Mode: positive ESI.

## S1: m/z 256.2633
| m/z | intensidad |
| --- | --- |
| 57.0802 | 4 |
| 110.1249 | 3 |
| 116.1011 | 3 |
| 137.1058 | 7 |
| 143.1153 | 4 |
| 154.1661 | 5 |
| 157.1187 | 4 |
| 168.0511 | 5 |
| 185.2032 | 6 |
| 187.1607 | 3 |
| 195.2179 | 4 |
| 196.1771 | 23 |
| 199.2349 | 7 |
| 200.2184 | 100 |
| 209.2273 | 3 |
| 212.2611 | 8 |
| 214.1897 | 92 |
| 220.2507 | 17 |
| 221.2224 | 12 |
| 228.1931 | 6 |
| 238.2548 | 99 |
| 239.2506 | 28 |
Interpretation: Best ion formula, uncertain: C16H34NO+. It comes off at 21.3 min.

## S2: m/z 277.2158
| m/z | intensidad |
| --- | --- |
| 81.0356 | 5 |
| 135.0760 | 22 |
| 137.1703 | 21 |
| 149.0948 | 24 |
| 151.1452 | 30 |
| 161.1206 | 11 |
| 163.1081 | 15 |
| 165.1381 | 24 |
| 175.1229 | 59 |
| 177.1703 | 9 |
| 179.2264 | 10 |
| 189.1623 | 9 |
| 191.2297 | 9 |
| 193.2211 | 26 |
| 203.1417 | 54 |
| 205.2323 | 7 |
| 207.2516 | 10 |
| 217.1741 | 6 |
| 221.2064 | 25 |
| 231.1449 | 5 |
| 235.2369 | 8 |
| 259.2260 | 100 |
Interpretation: The ion is C18H29O2+. A better scan would help confirm this. Some main peaks are unassigned, so the spectrum may be mixed. It comes off at 21.4 min.

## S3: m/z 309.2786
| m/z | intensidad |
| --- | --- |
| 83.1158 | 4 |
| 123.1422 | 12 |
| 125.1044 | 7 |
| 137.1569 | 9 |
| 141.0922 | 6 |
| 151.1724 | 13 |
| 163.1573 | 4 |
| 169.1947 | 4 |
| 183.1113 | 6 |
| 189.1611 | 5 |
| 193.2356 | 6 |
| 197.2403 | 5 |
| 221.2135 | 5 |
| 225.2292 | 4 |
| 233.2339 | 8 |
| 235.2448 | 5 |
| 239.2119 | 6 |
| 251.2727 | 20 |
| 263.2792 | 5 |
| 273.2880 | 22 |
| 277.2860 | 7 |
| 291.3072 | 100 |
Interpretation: Best ion formula, uncertain: C20H37O2+. Some main peaks are unassigned, so the spectrum may be mixed. It comes off at 21.6 min.

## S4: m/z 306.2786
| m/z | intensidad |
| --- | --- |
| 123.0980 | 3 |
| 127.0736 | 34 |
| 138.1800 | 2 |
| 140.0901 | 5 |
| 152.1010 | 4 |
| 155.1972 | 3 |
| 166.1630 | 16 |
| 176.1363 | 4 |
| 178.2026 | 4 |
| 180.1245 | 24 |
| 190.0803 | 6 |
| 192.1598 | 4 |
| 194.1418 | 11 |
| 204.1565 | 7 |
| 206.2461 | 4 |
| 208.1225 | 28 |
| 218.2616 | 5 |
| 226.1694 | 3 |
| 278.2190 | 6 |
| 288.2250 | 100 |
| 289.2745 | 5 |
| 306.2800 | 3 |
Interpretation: Best ion formula, uncertain: C20H36NO+. Some main peaks are unassigned, so the spectrum may be mixed. It comes off at 21.7 min.

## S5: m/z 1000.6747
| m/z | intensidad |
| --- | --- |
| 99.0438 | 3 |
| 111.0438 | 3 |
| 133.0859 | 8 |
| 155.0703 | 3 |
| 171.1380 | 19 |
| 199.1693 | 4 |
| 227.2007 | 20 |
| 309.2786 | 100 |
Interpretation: By mass alone: 171.1380 C10H19O2+, 133.0859 C6H13O3+. It comes off at 21.7 min.

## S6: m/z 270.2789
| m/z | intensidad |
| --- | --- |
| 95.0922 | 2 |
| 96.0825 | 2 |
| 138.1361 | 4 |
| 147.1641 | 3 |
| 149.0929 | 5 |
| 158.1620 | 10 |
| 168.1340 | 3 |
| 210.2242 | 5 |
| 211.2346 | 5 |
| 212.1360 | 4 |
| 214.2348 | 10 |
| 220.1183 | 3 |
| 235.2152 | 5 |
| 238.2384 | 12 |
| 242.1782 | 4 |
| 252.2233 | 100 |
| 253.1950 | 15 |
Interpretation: Best ion formula, uncertain: C17H36NO+. It comes off at 22.0 min.

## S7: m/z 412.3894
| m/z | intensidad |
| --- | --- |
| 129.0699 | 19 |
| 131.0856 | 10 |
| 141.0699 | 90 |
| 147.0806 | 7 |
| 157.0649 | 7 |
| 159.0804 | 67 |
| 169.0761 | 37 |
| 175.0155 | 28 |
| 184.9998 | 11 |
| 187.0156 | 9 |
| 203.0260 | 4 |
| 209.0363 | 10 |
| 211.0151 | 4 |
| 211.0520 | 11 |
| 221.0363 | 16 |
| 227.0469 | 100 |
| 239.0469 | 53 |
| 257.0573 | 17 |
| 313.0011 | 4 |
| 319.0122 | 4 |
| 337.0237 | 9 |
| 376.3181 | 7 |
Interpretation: By mass alone: 141.0699 C11H9+, 131.0856 C10H11+, 129.0699 C10H9+. It comes off at 22.2 min.

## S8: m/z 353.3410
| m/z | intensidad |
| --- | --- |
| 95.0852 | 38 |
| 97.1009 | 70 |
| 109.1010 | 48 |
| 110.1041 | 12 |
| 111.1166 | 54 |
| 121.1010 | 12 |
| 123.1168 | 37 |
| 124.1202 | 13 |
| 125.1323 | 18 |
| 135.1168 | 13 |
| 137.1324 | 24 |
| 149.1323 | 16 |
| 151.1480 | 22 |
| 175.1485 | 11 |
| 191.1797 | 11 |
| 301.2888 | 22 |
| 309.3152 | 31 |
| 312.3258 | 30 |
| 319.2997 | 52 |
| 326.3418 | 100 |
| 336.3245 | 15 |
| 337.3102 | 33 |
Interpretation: Best ion formula, uncertain: C23H45O2+. Confidence 0.81. It comes off at 22.2 min.

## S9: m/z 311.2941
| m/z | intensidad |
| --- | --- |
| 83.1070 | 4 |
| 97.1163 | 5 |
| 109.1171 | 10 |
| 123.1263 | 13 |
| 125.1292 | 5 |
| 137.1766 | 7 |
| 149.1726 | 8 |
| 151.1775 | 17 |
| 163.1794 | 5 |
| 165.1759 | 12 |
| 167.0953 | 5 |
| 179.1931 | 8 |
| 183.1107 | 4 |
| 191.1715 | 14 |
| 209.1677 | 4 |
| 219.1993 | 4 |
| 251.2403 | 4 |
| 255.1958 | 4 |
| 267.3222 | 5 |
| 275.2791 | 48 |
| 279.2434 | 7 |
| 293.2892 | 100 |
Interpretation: Best ion formula, uncertain: C20H39O2+. Some main peaks are unassigned, so the spectrum may be mixed. It comes off at 22.3 min.

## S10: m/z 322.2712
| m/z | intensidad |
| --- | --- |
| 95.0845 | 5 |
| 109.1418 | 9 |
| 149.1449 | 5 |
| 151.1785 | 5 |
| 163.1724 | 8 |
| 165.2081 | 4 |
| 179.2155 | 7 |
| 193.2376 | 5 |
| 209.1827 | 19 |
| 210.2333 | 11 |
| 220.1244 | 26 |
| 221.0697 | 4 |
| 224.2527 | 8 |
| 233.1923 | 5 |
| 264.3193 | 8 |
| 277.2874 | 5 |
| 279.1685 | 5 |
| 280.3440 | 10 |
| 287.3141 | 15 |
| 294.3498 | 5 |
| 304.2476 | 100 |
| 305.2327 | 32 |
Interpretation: The ion is C18H37NNaO2+. This ion alone may not settle the call. It comes off at 22.3 min.

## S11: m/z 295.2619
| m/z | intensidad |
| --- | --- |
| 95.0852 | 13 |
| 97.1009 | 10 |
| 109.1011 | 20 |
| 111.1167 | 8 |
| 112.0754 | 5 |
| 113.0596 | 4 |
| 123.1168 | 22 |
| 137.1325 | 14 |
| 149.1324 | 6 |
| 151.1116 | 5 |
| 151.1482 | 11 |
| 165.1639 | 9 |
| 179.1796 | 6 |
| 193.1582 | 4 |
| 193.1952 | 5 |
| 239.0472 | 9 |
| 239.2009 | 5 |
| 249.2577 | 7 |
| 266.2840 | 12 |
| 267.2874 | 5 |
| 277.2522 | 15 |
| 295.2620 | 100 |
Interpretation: Neutral losses: H2O to 277.2522, CH2O2 to 249.2577. Best ion formula, uncertain: C19H35O2+. Confidence 0.80. It comes off at 22.4 min.

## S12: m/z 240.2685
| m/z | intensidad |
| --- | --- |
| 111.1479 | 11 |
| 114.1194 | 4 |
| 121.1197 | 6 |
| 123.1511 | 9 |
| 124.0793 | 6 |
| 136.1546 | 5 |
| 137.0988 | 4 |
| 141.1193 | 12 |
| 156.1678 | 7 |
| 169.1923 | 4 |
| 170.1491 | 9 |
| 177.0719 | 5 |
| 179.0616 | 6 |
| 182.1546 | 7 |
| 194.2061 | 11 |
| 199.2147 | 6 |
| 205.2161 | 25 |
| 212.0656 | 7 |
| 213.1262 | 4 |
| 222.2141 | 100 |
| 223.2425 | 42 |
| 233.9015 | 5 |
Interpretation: Neutral losses: NH3 to 223.2425. Best ion formula, uncertain: C16H34N+. Some main peaks are unassigned, so the spectrum may be mixed. It comes off at 22.4 min.

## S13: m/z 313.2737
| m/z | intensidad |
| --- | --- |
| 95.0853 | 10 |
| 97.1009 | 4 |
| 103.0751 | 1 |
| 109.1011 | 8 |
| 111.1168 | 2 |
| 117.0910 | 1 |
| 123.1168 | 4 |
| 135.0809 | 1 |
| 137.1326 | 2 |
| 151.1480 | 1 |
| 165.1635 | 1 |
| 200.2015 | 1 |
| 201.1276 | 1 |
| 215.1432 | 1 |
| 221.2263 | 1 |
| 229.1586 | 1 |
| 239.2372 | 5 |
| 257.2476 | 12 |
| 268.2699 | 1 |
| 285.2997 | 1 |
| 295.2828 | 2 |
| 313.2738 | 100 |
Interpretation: Likely the lipid MG 16:0 (C19H38O4, [M+H-H2O]+). Confidence 0.73. It comes off at 22.4 min.

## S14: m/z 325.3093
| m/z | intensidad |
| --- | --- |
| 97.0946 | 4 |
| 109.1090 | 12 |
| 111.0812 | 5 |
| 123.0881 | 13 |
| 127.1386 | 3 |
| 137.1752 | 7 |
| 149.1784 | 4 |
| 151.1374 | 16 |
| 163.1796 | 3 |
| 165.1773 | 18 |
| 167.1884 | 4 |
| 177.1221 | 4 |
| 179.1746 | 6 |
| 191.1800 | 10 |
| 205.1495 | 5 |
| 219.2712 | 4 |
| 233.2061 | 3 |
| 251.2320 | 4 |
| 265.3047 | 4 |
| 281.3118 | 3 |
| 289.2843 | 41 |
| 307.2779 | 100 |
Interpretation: The ion is C21H41O2+. A better scan would help confirm this. Some main peaks are unassigned, so the spectrum may be mixed. It comes off at 22.5 min.

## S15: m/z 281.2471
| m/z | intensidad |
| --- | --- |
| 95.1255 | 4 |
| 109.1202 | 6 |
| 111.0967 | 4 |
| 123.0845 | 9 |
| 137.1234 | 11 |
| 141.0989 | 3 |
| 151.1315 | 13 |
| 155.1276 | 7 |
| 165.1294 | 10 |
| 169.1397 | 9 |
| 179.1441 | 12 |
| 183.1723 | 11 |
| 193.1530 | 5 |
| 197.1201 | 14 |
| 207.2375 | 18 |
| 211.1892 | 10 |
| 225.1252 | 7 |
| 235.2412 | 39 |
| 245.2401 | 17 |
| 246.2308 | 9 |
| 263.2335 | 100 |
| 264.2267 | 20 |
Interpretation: Neutral losses: CH2O2 to 235.2412. Ion C18H33O2+, likely [M+H]+ of C18H32O2; structure open. It comes off at 22.5 min.

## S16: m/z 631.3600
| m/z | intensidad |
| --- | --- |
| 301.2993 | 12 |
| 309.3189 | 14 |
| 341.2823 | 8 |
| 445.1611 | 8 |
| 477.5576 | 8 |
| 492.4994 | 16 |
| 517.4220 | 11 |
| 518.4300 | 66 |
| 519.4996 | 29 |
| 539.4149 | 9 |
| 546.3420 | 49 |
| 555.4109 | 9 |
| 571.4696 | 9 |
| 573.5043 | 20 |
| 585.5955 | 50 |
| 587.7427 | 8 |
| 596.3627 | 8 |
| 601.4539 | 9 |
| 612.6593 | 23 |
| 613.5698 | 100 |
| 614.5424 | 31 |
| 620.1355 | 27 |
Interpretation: The ion is C37H52NaO7+. This ion alone may not settle the call. It comes off at 22.6 min.

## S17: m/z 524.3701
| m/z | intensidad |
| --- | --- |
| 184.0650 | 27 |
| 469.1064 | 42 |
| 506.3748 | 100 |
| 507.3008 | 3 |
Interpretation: The ion is C26H55NO7P+. Some main peaks are unassigned, so the spectrum may be mixed. It comes off at 22.7 min.

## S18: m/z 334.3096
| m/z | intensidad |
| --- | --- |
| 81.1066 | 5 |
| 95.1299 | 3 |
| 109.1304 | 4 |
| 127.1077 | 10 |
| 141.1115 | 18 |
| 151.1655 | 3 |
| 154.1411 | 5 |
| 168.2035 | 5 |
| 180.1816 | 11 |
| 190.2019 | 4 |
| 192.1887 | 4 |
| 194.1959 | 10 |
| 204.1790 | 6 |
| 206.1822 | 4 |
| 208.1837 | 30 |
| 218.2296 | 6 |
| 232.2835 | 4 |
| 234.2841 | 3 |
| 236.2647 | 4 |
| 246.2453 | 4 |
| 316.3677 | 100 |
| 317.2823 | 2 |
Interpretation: The ion is C22H40NO+. A better scan would help confirm this. Some main peaks are unassigned, so the spectrum may be mixed. It comes off at 22.7 min.

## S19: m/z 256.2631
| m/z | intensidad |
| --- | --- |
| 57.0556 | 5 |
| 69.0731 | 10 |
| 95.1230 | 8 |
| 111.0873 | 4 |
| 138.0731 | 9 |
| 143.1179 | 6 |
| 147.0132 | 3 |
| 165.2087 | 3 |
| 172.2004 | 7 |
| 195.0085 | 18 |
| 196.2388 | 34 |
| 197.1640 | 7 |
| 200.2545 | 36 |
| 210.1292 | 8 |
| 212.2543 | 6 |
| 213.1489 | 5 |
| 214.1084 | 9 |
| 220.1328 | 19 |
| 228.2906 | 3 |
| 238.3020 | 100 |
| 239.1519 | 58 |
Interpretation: Best ion formula, uncertain: C16H34NO+. It comes off at 22.8 min.

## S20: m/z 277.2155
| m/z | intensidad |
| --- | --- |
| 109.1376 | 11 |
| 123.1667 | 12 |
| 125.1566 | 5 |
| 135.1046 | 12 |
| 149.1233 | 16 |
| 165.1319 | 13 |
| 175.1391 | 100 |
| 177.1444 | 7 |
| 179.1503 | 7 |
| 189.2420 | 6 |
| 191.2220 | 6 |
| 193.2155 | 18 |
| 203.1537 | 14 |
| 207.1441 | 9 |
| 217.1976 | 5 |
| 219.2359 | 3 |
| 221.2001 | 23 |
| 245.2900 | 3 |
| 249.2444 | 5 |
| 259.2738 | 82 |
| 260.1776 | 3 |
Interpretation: The ion is C18H29O2+. A better scan would help confirm this. Some main peaks are unassigned, so the spectrum may be mixed. It comes off at 22.9 min.

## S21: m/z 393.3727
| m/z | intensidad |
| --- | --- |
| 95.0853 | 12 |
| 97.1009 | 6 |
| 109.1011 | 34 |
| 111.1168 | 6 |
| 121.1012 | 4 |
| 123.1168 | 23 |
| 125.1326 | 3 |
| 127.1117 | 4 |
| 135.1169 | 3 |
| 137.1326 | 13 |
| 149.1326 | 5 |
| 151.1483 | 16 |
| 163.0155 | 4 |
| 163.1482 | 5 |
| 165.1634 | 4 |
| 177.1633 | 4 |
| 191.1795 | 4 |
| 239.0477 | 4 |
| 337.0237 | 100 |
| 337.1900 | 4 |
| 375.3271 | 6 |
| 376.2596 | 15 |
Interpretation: Best ion formula, uncertain: C26H49O2+. A better scan would help confirm this. It comes off at 23.1 min.

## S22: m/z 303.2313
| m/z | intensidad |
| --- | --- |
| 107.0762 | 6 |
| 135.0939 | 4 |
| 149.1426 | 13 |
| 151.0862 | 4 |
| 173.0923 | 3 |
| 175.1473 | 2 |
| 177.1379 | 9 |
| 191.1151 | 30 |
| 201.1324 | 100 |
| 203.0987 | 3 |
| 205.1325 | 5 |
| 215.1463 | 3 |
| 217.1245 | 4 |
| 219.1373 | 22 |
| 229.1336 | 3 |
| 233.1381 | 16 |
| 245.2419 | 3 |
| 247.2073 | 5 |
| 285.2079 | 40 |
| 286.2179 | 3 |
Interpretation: Best ion formula, uncertain: C20H31O2+. Some main peaks are unassigned, so the spectrum may be mixed. It comes off at 23.2 min.

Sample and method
Species: Homo sapiens
Acquired on: LTQ Orbitrap Velos
Run details: material: primary human microvascular endothelial cells; time: 24 h; method: lipidomics, positive mode, HSS T3 column, LTQ Orbitrap Velos; extract: MPLEx chloroform phase (lipids); treatment: icMERS-CoV infection
Title: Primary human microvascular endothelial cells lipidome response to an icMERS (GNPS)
Tags: omics, lipidomics, MERS-CoV
